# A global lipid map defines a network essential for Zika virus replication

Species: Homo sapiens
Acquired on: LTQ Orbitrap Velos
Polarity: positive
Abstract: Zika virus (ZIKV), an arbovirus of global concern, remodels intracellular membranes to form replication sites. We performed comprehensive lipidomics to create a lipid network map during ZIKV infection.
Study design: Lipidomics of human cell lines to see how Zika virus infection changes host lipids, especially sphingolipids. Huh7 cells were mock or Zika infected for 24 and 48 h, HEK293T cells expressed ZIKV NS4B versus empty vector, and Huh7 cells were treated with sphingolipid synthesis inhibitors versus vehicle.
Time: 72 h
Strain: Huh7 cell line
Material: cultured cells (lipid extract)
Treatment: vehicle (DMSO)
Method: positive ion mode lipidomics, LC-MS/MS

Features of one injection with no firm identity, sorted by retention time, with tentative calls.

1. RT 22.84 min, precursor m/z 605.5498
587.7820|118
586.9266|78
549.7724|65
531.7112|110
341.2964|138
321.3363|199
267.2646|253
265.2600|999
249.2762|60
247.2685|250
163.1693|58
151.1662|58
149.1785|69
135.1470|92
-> The ion is C39H73O4+. A better scan would help confirm this.

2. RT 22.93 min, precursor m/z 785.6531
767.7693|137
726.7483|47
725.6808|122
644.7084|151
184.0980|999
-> Best ion formula, uncertain: C45H90N2O6P+.

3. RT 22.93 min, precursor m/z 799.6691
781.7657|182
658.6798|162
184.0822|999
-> Best ion formula, uncertain: C46H92N2O6P+. A better scan would help confirm this.

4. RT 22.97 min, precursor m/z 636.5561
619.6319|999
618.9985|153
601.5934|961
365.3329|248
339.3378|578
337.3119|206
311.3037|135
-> The ion is C39H74NO5+. A better scan would help confirm this. Some main peaks are unassigned, so the spectrum may be mixed.

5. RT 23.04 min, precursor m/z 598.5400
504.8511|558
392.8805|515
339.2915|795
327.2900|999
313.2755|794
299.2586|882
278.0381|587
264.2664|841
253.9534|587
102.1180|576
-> The ion is C36H72NO5+.

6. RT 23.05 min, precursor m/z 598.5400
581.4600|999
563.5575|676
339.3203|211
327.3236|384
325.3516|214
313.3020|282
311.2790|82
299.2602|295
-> Best ion formula, uncertain: C36H72NO5+. Some main peaks are unassigned, so the spectrum may be mixed.

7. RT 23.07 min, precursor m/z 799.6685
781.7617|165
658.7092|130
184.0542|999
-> Best ion formula, uncertain: C46H92N2O6P+. A better scan would help confirm this. Some main peaks are unassigned, so the spectrum may be mixed.

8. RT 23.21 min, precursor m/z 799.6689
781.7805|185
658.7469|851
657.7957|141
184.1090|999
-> Best ion formula, uncertain: C46H92N2O6P+. Some main peaks are unassigned, so the spectrum may be mixed.

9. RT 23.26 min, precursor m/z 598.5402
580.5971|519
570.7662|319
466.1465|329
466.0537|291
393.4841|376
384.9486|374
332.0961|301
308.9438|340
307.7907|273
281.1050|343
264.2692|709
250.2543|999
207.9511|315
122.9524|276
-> Best ion formula, uncertain: C36H72NO5+.

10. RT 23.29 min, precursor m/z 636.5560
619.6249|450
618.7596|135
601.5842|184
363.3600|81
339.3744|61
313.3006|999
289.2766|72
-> The ion is C39H74NO5+. A better scan would help confirm this.

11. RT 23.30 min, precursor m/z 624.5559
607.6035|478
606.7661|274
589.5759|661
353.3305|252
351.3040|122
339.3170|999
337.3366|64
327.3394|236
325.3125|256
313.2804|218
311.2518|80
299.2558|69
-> Best ion formula, uncertain: C38H74NO5+. Some main peaks are unassigned, so the spectrum may be mixed.

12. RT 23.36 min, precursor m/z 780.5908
762.6808|115
420.3876|999
361.2903|211 [C27H37+]
-> A weak lead: PE 40:3, C45H84NO8P, [M+H-H2O]+.

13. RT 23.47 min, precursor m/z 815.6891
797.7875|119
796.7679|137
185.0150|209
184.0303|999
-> A weak lead: SM 42:2;O2, C47H93N2O6P, [M+H]+. The selected precursor is its M+2 isotope peak.

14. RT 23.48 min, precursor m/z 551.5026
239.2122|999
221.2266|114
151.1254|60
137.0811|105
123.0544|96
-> The ion is C35H67O4+. A better scan would help confirm this.

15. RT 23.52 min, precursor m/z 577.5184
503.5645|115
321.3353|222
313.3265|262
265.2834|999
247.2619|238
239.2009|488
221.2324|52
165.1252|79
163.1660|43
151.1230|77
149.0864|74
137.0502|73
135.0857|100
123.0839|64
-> The ion is C37H69O4+. A better scan would help confirm this.
